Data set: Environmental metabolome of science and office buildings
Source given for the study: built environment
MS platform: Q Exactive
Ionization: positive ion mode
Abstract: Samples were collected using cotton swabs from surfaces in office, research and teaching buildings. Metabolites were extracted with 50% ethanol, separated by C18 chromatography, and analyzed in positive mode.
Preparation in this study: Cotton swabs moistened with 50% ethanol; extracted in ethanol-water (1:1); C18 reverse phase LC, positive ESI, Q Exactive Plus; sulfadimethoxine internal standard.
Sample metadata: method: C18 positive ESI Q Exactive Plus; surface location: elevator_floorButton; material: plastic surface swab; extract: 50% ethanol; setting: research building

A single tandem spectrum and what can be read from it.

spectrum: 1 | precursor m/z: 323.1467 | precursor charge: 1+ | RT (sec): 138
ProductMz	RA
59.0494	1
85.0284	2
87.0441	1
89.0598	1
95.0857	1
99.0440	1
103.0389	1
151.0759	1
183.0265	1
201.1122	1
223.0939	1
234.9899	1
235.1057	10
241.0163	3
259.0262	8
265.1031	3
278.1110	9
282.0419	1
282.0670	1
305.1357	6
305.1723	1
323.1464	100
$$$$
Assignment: Best ion formula, uncertain: C15H24NaO6+. A better scan would help confirm this.
